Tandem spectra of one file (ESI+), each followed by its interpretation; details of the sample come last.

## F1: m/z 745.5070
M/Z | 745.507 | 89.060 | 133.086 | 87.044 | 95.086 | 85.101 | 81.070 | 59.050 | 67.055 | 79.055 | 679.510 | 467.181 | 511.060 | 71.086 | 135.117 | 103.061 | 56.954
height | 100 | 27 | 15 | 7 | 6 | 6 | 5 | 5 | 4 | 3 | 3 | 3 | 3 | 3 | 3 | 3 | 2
Ion formula probably C38H74NaO12+. RT = 8.1 min.
Peak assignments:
745.507 = C38H74NaO12+ precursor
135.117 = C10H15+
95.086 = C7H11+
89.060 = C4H9O2+
87.044 = C4H7O2+
85.101 = C6H13+
81.070 = C6H9+
79.055 = C6H7+
71.086 = C5H11+
67.055 = C5H7+
59.050 = C3H7O+

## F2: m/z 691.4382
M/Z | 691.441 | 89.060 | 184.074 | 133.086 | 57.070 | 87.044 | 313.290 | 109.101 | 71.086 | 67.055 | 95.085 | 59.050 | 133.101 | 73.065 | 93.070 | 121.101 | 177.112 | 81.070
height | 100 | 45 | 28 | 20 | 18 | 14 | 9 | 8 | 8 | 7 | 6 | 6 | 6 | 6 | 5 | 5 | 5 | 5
By mass alone: 121.101 C9H13+, 109.101 C8H13+, 95.085 C7H11+, 93.070 C7H9+, 89.060 C4H9O2+, 87.044 C4H7O2+, 81.070 C6H9+, 71.086 C5H11+, 67.055 C5H7+, 59.050 C3H7O+, 57.070 C4H9+. Commonly read as 89.060 (polyethylene glycol unit), though other structures fit. Candidate ion formulas, none certain: C39H63O10+, score 0.11. RT = 7.9 min

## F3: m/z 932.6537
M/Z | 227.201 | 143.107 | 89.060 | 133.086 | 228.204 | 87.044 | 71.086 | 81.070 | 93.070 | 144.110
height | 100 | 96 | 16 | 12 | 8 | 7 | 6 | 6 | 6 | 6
By mass alone: 93.070 C7H9+, 89.060 C4H9O2+, 87.044 C4H7O2+, 81.070 C6H9+, 71.086 C5H11+. Commonly read as 89.060 (polyethylene glycol unit), though other structures fit. RT = 7.8 min

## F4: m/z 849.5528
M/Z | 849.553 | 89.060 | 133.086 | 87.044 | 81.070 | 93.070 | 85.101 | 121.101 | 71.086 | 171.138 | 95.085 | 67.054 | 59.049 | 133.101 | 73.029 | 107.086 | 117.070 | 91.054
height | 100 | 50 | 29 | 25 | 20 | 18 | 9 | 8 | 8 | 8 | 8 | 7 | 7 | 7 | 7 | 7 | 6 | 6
[M+Na]+ of C42H82O15; a weak lead is CCCCCCCCCC(=O)OCCOCCOCCOCCOCCOCCOCCOCCOCCOCCOCCOCCOC(=O)CCCCCCC or something close to it. This ion alone may not settle the call. RT = 7.8 min.
Peak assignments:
849.553 = C42H82NaO15+ precursor
171.138 = C10H19O2+
121.101 = C9H13+
117.070 = C9H9+
107.086 = C8H11+
95.085 = C7H11+
93.070 = C7H9+
91.054 = C7H7+
89.060 = C4H9O2+
87.044 = C4H7O2+
85.101 = C6H13+
81.070 = C6H9+
73.029 = C3H5O2+
71.086 = C5H11+
67.054 = C5H7+
59.049 = C3H7O+

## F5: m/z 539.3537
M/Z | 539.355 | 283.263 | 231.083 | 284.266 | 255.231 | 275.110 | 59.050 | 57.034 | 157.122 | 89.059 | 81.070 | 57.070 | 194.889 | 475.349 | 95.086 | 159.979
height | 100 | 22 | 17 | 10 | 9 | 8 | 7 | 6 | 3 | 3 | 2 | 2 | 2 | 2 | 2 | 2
C28H52NaO8+; most likely C28H52O8 as [M+Na]+. No structure assigned. RT = 8.0 min.
Peak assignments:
539.355 = C28H52NaO8+ precursor
283.263 = C18H35O2+
275.110 = C10H20NaO7+
255.231 = C16H31O2+
231.083 = C8H16NaO6+
157.122 = C9H17O2+
95.086 = C7H11+
81.070 = C6H9+
59.050 = C3H7O+
57.070 = C4H9+
57.034 = C3H5O+
Candidates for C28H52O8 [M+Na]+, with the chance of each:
19% CCCCCCCCC=CCCCCCCCC(=O)OCCOCCOCCOCCOCC(=O)O (in silico)
81% none of these

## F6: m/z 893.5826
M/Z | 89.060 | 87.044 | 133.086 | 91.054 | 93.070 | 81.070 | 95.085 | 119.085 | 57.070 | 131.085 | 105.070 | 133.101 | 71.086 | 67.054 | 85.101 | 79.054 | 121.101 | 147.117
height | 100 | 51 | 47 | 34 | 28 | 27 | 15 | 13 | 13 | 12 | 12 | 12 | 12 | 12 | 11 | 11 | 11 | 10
Ion formula probably C44H86NaO16+. This ion alone may not settle the call. RT = 7.8 min.
Peak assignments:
147.117 = C11H15+
131.085 = C10H11+
121.101 = C9H13+
119.085 = C9H11+
105.070 = C8H9+
95.085 = C7H11+
93.070 = C7H9+
91.054 = C7H7+
89.060 = C4H9O2+
87.044 = C4H7O2+
85.101 = C6H13+
81.070 = C6H9+
79.054 = C6H7+
71.086 = C5H11+
67.054 = C5H7+
57.070 = C4H9+

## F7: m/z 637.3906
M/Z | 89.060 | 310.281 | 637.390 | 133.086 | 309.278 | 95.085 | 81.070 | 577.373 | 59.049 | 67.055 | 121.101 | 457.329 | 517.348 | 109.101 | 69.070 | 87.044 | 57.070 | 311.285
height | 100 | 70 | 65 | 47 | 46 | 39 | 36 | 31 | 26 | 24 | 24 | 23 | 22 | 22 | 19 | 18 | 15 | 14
Precursor loses C6H12O6 to 457.329. By mass alone: 121.101 C9H13+, 109.101 C8H13+, 95.085 C7H11+, 89.060 C4H9O2+, 87.044 C4H7O2+, 81.070 C6H9+, 69.070 C5H9+, 67.055 C5H7+, 59.049 C3H7O+, 57.070 C4H9+. Commonly read as 89.060 (polyethylene glycol unit), though other structures fit. RT = 8.0 min

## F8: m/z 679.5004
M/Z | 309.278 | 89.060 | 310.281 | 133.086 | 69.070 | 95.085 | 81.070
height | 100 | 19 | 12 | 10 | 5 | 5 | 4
[M+H]+ of C36H70O11; a weak lead is CCCCCCCCC=CCCCCCCCC(=O)OCCOCCOCCOCCOCCOCCOCCOCCOCCO or something close to it. RT = 8.0 min.
Peak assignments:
309.278 = C20H37O2+
95.085 = C7H11+
89.060 = C4H9O2+
81.070 = C6H9+
69.070 = C5H9+
Candidates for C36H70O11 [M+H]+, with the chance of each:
64% CCCCCCCCC=CCCCCCCCC(=O)OCCOCCOCCOCCOCCOCCOCCOCCOCCO
36% none of these

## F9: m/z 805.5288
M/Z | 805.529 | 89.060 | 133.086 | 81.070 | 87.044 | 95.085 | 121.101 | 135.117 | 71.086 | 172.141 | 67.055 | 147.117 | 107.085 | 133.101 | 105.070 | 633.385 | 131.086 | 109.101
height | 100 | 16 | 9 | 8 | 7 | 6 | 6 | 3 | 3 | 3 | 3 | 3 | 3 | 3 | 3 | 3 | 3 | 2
Ion formula probably C40H78NaO14+. This ion alone may not settle the call. RT = 7.9 min.
Peak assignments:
805.529 = C40H78NaO14+ precursor
633.385 = C30H58NaO12+
147.117 = C11H15+
135.117 = C10H15+
131.086 = C10H11+
121.101 = C9H13+
109.101 = C8H13+
107.085 = C8H11+
105.070 = C8H9+
95.085 = C7H11+
89.060 = C4H9O2+
87.044 = C4H7O2+
81.070 = C6H9+
71.086 = C5H11+
67.055 = C5H7+

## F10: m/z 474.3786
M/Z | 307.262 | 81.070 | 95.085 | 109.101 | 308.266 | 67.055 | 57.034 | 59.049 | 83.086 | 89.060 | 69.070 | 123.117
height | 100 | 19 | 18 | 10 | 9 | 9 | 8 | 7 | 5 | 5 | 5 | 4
C26H52NO6+; most likely C26H48O6 as [M+NH4]+. No structure assigned. Much of the strong signal is not assigned to this ion. RT = 7.7 min

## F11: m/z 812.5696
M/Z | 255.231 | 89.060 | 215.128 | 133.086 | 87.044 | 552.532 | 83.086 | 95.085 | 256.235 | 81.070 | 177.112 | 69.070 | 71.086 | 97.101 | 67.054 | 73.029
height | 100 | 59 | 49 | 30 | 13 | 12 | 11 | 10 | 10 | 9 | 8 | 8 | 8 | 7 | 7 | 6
Ion formula probably C41H82NO14+. This scan alone may not settle the call. RT = 7.9 min.
Peak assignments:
552.532 = C35H70NO3+
255.231 = C16H31O2+
215.128 = C11H19O4+
177.112 = C8H17O4+
97.101 = C7H13+
95.085 = C7H11+
89.060 = C4H9O2+
87.044 = C4H7O2+
83.086 = C6H11+
81.070 = C6H9+
73.029 = C3H5O2+
71.086 = C5H11+
69.070 = C5H9+
67.054 = C5H7+

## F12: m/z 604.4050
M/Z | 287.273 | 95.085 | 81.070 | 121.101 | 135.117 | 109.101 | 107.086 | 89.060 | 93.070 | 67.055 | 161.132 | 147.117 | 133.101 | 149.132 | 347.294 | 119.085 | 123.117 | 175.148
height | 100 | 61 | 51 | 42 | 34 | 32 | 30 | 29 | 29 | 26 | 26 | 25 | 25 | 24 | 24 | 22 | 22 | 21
Ion formula probably C31H58NO10+. RT = 7.7 min.
Peak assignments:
347.294 = C23H39O2+
287.273 = C21H35+
175.148 = C13H19+
161.132 = C12H17+
149.132 = C11H17+
147.117 = C11H15+
135.117 = C10H15+
123.117 = C9H15+
121.101 = C9H13+
119.085 = C9H11+
109.101 = C8H13+
107.086 = C8H11+
95.085 = C7H11+
93.070 = C7H9+
89.060 = C4H9O2+
81.070 = C6H9+
67.055 = C5H7+

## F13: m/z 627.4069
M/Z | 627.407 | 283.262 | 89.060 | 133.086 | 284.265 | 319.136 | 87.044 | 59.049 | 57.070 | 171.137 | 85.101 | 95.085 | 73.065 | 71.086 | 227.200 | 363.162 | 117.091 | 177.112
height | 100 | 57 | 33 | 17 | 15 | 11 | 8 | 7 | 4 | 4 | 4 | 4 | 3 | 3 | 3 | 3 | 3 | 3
Ion formula probably C32H60NaO10+. RT = 8.0 min.
Peak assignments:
627.407 = C32H60NaO10+ precursor
363.162 = C14H28NaO9+
319.136 = C12H24NaO8+
283.262 = C18H35O2+
227.200 = C14H27O2+
177.112 = C8H17O4+
171.137 = C10H19O2+
117.091 = C6H13O2+
95.085 = C7H11+
89.060 = C4H9O2+
87.044 = C4H7O2+
85.101 = C6H13+
73.065 = C4H9O+
71.086 = C5H11+
59.049 = C3H7O+
57.070 = C4H9+
Candidates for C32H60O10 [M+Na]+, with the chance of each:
14% Tween 80, CCCCCCCCC=CCCCCCCCC(=O)OCCOCC(OCCO)C1OCC(OCCO)C1OCCO
3% CCCCCCCCC=CCCCCCCCC(=O)OCCOCCOCCOCCOCCOCCOCC(=O)O (in silico)
83% none of these

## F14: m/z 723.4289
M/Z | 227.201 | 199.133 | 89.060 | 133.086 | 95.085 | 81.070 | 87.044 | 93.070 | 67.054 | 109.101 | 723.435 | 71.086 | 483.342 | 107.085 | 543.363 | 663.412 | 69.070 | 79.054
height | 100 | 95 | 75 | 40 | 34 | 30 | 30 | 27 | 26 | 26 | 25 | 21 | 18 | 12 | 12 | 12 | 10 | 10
Ion formula probably C39H63O12+. This scan alone may not settle the call. RT = 7.8 min.
Peak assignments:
723.435 = C39H63O12+ precursor
663.412 = C37H59O10+ loss of C2H4O2
227.201 = C14H27O2+
199.133 = C11H19O3+
109.101 = C8H13+
107.085 = C8H11+
95.085 = C7H11+
93.070 = C7H9+
89.060 = C4H9O2+
87.044 = C4H7O2+
81.070 = C6H9+
79.054 = C6H7+
71.086 = C5H11+
69.070 = C5H9+
67.054 = C5H7+

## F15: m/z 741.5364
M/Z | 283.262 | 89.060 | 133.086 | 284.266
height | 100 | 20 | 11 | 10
[M+H]+ of C38H76O13; probably CCCCCCCCCCCCCCCC(=O)OCCOCCOCCOCCOCCOCCOCCOCCOCCOCCOCCO or a near isomer. RT = 7.8 min.
Peak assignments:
283.262 = C18H35O2+
89.060 = C4H9O2+
Candidates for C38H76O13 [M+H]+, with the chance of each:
74% CCCCCCCCCCCCCCCC(=O)OCCOCCOCCOCCOCCOCCOCCOCCOCCOCCOCCO
26% none of these

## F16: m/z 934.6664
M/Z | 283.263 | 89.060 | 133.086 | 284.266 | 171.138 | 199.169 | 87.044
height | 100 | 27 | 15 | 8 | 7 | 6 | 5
[M+NH4]+ of C46H92O17; probably CCCCCCCCCCCCCCCC(=O)OCCOCCOCCOCCOCCOCCOCCOCCOCCOCCOCCOCCOCCOCCOCCO or a near isomer. RT = 7.7 min.
Peak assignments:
283.263 = C18H35O2+
199.169 = C12H23O2+
171.138 = C10H19O2+
89.060 = C4H9O2+
87.044 = C4H7O2+
Candidates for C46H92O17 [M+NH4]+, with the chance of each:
71% CCCCCCCCCCCCCCCC(=O)OCCOCCOCCOCCOCCOCCOCCOCCOCCOCCOCCOCCOCCOCCOCCO
29% none of these

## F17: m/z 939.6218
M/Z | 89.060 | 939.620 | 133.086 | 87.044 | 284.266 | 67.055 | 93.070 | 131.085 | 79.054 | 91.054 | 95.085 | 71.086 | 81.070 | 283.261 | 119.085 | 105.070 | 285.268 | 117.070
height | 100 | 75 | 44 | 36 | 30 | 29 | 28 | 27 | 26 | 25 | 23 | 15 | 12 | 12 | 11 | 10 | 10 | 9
[M+Na]+ of C46H92O17; a weak lead is CCCCCCCCCCCCCCCC(=O)OCCOCCOCCOCCOCCOCCOCCOCCOCCOCCOCCOCCOCCOCCOCCO or something close to it. This ion alone may not settle the call. RT = 7.7 min.
Peak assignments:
939.620 = C46H92NaO17+ precursor
283.261 = C18H35O2+
131.085 = C10H11+
119.085 = C9H11+
117.070 = C9H9+
105.070 = C8H9+
95.085 = C7H11+
93.070 = C7H9+
91.054 = C7H7+
89.060 = C4H9O2+
87.044 = C4H7O2+
81.070 = C6H9+
79.054 = C6H7+
71.086 = C5H11+
67.055 = C5H7+

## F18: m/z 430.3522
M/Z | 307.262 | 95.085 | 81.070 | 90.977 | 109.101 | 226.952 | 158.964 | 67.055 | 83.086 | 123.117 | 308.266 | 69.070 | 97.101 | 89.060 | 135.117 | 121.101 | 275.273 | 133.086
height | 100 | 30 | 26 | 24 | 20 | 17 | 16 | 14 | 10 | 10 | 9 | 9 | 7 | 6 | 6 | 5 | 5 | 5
The ion is C24H48NO5+. Much of the strong signal is not assigned to this ion. RT = 7.7 min

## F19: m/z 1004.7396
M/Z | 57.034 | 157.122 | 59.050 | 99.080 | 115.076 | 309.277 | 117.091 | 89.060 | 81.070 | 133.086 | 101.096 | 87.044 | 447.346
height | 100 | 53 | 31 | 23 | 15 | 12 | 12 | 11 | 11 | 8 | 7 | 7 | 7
By mass alone: 115.076 C6H11O2+, 89.060 C4H9O2+, 87.044 C4H7O2+, 81.070 C6H9+, 59.050 C3H7O+, 57.034 C3H5O+. RT = 7.9 min

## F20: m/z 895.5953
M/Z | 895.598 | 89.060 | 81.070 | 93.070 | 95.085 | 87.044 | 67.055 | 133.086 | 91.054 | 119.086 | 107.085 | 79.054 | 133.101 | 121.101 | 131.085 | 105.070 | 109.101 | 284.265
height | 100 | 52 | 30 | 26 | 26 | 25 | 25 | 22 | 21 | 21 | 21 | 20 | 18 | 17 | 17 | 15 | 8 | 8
[M+Na]+ of C44H88O16; a weak lead is CCCCCCCCCCCCCCCC(=O)OCCOCCOCCOCCOCCOCCOCCOCCOCCOCCOCCOCCOCCOCCO or something close to it. This ion alone may not settle the call. RT = 7.8 min.
Peak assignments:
895.598 = C44H88NaO16+ precursor
131.085 = C10H11+
121.101 = C9H13+
119.086 = C9H11+
109.101 = C8H13+
107.085 = C8H11+
105.070 = C8H9+
95.085 = C7H11+
93.070 = C7H9+
91.054 = C7H7+
89.060 = C4H9O2+
87.044 = C4H7O2+
81.070 = C6H9+
79.054 = C6H7+
67.055 = C5H7+

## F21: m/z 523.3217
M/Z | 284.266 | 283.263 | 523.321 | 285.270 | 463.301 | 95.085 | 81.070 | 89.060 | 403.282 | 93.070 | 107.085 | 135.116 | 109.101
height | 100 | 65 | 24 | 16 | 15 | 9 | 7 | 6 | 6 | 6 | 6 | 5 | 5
Ion formula probably C27H48NaO8+. This scan alone may not settle the call. Much of the strong signal is not assigned to this ion. RT = 7.9 min

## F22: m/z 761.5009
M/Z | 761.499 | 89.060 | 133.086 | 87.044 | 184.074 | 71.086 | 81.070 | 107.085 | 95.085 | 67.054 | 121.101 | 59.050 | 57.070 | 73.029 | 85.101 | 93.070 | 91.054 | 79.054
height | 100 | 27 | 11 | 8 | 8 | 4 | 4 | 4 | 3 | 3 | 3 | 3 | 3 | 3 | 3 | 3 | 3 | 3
[M+Na]+ of C38H74O13; a weak lead is CCCCCCCCCCCC(=O)OCCOCCOCCOCCOCCOCCOCCOCCOCCOCCOC(=O)CCCCC or something close to it. This ion alone may not settle the call. RT = 7.9 min.
Peak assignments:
761.499 = C38H74NaO13+ precursor
184.074 = C9H12O4+•
121.101 = C9H13+
107.085 = C8H11+
95.085 = C7H11+
93.070 = C7H9+
91.054 = C7H7+
89.060 = C4H9O2+
87.044 = C4H7O2+
85.101 = C6H13+
81.070 = C6H9+
79.054 = C6H7+
73.029 = C3H5O2+
71.086 = C5H11+
67.054 = C5H7+
59.050 = C3H7O+
57.070 = C4H9+

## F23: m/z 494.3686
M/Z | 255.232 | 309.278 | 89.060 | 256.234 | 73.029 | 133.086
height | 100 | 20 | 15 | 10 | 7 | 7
By mass alone: 89.060 C4H9O2+, 73.029 C3H5O2+. RT = 7.8 min

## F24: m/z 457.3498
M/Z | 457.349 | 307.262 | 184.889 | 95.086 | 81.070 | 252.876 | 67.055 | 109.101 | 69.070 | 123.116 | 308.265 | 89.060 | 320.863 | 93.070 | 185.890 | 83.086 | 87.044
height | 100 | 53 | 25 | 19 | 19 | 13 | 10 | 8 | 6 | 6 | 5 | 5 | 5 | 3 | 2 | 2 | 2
By mass alone: 123.116 C9H15+, 109.101 C8H13+, 95.086 C7H11+, 93.070 C7H9+, 89.060 C4H9O2+, 81.070 C6H9+, 69.070 C5H9+, 67.055 C5H7+. RT = 7.7 min

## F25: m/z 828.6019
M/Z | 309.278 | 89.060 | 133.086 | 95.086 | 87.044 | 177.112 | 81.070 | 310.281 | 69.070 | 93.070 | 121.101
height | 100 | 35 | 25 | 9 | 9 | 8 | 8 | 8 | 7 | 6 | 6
[M+NH4]+ of C42H82O14; a weak lead is CCCCCCCCC=CCCCCCCCC(=O)OCCOCCOCCOCCOCCOCCOCCOCCOCCOCCOCCOCCO or something close to it. RT = 8.0 min.
Peak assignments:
309.278 = C20H37O2+
177.112 = C8H17O4+
121.101 = C9H13+
95.086 = C7H11+
93.070 = C7H9+
89.060 = C4H9O2+
87.044 = C4H7O2+
81.070 = C6H9+
69.070 = C5H9+
Candidates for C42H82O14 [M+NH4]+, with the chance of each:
67% CCCCCCCCC=CCCCCCCCC(=O)OCCOCCOCCOCCOCCOCCOCCOCCOCCOCCOCCOCCO
33% none of these

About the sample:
Organism or sample type: Homo sapiens
Acquired on: Q Exactive
Study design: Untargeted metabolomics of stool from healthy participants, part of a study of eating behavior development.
Extract: ethanol-water (9:1)
Material: stool
Clinical group: healthy
Method: C18 RP-UHPLC, Q Exactive, positive mode
Dataset: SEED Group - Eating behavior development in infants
Keywords: Metabolomics
